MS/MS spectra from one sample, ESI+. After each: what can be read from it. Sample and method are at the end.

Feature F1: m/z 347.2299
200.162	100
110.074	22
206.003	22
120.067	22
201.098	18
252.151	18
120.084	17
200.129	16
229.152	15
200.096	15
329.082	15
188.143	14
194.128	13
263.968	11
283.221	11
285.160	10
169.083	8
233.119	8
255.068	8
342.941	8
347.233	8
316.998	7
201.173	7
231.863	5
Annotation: Formula candidates: C20H31N2O3+ (score 0.09, explains 60%). Elutes at 291 s.

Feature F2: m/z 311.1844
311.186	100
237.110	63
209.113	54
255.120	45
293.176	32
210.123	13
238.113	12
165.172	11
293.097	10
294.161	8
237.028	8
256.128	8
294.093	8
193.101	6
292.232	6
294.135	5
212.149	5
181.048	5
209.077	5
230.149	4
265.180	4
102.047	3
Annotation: Best ion formula, uncertain: C17H27O5+. A better scan would help confirm this. Estimated probability 0.76. Elutes at 292 s.

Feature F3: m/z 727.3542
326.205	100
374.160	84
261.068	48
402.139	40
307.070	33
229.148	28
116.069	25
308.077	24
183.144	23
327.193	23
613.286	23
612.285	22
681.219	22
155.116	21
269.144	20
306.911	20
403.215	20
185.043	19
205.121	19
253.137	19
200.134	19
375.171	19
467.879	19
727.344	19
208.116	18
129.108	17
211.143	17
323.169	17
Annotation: Fragments with one fitting formula: 116.069 C5H10NO2+. Elutes at 296 s.

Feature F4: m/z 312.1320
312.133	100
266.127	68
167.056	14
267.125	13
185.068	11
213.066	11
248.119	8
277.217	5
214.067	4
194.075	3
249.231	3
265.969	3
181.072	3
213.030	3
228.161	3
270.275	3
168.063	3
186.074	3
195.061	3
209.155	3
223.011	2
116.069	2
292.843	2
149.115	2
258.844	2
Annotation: C17H18N3O3+; most likely C17H17N3O3 as [M+H]+. No structure assigned. Estimated probability 0.90. Elutes at 296 s.
Ranked candidates for C17H17N3O3 [M+H]+: 0.09 CC(C)C(NC(=O)c1nccc2c1[nH]c1ccccc12)C(=O)O (in silico) | 0.05 CC(C)C(NC(=O)c1cc2c(cn1)[nH]c1ccccc12)C(=O)O | 0.86 none of these

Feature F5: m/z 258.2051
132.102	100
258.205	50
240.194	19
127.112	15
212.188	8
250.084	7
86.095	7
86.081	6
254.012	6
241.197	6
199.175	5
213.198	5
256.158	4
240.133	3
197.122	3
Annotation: C14H28NO3+; most likely C14H27NO3 as [M+H]+. No structure assigned. A better scan would help confirm this. Estimated probability 0.86. Elutes at 299 s.

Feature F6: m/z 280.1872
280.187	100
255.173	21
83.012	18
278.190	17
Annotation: Best ion formula, uncertain: C14H27NNaO3+. Another ion of the same compound would help confirm this. Elutes at 299 s.

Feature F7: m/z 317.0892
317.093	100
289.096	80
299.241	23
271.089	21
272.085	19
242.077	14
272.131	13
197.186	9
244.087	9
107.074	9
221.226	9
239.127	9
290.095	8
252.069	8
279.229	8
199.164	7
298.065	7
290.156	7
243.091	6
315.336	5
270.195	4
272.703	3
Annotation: Ion formula C19H13N2O3+; adduct and structure open. A better scan would help confirm this. Elutes at 302 s.

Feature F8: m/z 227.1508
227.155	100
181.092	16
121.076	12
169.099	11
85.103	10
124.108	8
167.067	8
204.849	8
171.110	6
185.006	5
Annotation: Best ion formula, uncertain: C15H19N2+. A better scan would help confirm this. Elutes at 303 s.

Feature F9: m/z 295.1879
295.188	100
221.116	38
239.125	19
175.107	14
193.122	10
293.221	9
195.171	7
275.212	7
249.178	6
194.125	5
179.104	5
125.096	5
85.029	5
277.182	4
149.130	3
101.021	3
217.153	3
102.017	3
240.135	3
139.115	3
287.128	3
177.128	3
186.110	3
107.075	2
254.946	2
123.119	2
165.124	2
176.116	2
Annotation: Assigned ions: 239.125 C13H19O4+, 221.116 C13H17O3+, 193.122 C12H17O2+. Best ion formula, uncertain: C17H27O4+. Estimated probability 0.87. Elutes at 308 s.

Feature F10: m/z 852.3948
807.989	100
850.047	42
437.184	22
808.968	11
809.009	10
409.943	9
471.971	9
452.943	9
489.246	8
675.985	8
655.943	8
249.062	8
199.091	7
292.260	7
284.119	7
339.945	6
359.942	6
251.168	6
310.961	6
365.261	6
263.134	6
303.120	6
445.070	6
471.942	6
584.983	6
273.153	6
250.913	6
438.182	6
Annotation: Best ion formula, uncertain: C48H60NaO12+. The selected precursor is its M+1 isotope peak. Elutes at 315 s.

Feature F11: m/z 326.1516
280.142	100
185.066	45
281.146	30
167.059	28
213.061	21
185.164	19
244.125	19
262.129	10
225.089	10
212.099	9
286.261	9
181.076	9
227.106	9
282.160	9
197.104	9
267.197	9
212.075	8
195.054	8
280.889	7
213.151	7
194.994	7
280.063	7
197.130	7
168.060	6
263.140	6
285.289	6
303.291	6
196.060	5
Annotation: C18H20N3O3+; most likely C18H19N3O3 as [M+H]+. No structure assigned. A better scan would help confirm this. Estimated probability 0.74. Elutes at 317 s.

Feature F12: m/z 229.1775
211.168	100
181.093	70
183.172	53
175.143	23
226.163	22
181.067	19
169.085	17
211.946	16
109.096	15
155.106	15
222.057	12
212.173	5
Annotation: Best ion formula, uncertain: C13H25O3+. A better scan would help confirm this. Elutes at 318 s.

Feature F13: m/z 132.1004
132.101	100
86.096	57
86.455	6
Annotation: C6H14NO2+; most likely C6H13NO2 as [M+H]+. No structure assigned. A better scan would help confirm this. Estimated probability 0.91. Elutes at 321 s.
Ranked candidates for C6H13NO2 [M+H]+: 0.45 Leucine, CC(C)CC(N)C(=O)O | 0.07 Isoleucine, CCC(C)C(N)C(=O)O | 0.48 none of these

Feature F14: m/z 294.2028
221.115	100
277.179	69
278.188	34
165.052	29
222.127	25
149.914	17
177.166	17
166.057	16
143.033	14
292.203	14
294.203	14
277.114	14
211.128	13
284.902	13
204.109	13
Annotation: Ion formula C17H28NO3+; adduct and structure open. A better scan would help confirm this. Estimated probability 0.97. Elutes at 344 s.
Ranked candidates for C17H24O3 [M+NH4]+: 0.11 3,5-Di-tert-butyl-4-hydroxycinnamic acid, (E)-, CC(C)(C)c1cc(C=CC(=O)O)cc(C(C)(C)C)c1O | 0.89 none of these

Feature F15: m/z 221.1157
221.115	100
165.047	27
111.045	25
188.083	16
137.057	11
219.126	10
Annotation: Best ion formula, uncertain: C13H17O3+. A better scan would help confirm this. Elutes at 344 s.

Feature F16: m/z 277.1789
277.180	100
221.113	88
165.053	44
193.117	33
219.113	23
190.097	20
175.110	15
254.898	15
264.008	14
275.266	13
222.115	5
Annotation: Best ion formula, uncertain: C17H25O3+. A better scan would help confirm this. Elutes at 344 s.

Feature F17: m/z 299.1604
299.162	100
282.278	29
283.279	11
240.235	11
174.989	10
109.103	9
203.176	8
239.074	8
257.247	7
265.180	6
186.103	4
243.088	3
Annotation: Best ion formula, uncertain: C17H24NaO3+. Another ion of the same compound would help confirm this. Elutes at 345 s.

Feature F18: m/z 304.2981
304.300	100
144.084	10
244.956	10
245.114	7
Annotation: Ion formula C21H38N+; adduct and structure open. A better scan would help confirm this. Elutes at 350 s.

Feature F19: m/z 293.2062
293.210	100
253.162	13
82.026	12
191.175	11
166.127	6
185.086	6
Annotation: Best ion formula, uncertain: C16H30NaO3+. Another ion of the same compound would help confirm this. Elutes at 357 s.

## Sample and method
Source given for the study: Staphylococcus
Acquired on: maXis
Preparation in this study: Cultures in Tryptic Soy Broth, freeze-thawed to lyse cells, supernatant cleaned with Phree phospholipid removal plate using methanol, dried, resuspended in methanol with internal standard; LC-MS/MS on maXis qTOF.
Medium: Tryptic Soy Broth
Extract: methanol
Material: bacterial culture supernatant extract
Setting: healthy human skin isolate
Title: Staphylococcus healthy skin isolates
Accession: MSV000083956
